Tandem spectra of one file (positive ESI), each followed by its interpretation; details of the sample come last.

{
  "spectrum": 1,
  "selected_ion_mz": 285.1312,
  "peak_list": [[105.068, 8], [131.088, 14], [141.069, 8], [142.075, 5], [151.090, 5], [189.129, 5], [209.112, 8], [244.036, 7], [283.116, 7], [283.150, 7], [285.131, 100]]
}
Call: Best ion formula, uncertain: C12H22NaO6+. This scan alone may not settle the call. Observed at 164 s.

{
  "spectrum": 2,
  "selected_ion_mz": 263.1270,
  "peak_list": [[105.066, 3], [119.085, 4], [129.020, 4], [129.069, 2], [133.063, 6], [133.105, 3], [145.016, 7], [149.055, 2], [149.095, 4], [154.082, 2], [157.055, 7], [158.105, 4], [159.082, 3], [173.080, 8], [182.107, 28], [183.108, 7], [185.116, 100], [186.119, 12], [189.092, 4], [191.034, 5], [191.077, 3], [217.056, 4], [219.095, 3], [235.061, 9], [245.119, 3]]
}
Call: Best ion formula, uncertain: C15H19O4+. This scan alone may not settle the call. Observed at 166 s.

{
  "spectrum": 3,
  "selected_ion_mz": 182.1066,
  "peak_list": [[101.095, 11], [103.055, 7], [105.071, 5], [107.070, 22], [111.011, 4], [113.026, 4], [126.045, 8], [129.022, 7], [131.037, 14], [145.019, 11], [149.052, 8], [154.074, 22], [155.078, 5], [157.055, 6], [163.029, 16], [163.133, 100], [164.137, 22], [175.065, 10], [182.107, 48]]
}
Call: By mass alone: 103.055 C8H7+. No formula scored well. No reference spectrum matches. Observed at 167 s.

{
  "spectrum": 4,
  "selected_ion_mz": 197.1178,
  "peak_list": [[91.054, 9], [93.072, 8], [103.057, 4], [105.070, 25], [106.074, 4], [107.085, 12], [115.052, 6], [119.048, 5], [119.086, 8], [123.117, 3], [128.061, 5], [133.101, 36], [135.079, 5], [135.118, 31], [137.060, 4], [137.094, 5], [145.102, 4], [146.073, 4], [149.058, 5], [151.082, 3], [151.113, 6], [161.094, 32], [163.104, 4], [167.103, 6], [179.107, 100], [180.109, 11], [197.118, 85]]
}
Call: Likely Loliolide, CC1(C)CC(O)CC2(C)OC(=O)C=C12 (C11H16O3, [M+H]+). This scan alone may not settle the call. Confidence 0.82. Observed at 168 s.
Peak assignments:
- 197.118 = precursor
- 179.107 = C11H15O2+
- 137.060 = C8H9O2+
- 133.101 = C10H13+
- 119.086 = C9H11+
- 107.085 = C8H11+
- 105.070 = C8H9+
- 91.054 = C7H7+
Chance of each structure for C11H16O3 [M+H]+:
- Loliolide, CC1(C)CC(O)CC2(C)OC(=O)C=C12: 82%
- not listed: 18%

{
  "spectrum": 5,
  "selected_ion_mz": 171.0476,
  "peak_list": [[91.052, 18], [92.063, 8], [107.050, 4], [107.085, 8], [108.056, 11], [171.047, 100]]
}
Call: C8H11O2S+; most likely C8H10O2S as [M+H]+. No structure assigned. Observed at 173 s.

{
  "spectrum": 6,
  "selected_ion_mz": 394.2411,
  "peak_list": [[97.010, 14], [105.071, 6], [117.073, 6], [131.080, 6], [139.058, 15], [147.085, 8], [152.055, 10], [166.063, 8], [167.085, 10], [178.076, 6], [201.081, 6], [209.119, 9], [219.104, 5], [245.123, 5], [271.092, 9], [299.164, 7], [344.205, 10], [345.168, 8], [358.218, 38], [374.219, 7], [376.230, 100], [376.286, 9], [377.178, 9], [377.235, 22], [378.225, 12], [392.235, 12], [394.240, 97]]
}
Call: Best ion formula, uncertain: C22H36NO3S+. This scan alone may not settle the call. Confidence 0.82. Observed at 174 s.
Peak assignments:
- 394.240 = precursor
- 376.230 = C22H34NO2S+
- 358.218 = C22H32NOS+
- 344.205 = C21H30NOS+
- 219.104 = C10H19O3S+
- 167.085 = C13H11+
- 147.085 = C7H15OS+
- 139.058 = C8H11S+
- 117.073 = C6H13S+
- 97.010 = C5H5S+

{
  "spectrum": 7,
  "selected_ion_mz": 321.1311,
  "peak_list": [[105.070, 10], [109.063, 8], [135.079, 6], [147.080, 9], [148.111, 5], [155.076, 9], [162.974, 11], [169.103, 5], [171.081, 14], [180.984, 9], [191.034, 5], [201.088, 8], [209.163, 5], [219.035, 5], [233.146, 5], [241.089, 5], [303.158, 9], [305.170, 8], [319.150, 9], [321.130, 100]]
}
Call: Best ion formula, uncertain: C15H22NaO6+. This scan alone may not settle the call. Observed at 176 s.

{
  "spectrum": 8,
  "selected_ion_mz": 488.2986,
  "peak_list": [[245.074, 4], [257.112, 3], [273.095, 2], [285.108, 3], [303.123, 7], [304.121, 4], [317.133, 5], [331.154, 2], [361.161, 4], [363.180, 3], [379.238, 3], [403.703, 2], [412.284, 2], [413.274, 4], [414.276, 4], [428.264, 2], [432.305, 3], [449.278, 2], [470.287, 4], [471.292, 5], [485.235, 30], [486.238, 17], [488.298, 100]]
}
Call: Composition C26H43NNaO6+; not identified further. This scan alone may not settle the call. Observed at 182 s.

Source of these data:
Organism: Cyanobacteria
MS platform: maXis
Study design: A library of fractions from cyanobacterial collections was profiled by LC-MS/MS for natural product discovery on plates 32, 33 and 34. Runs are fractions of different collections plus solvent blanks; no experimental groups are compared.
Project: Cyanobacteria Plate 32 33 34
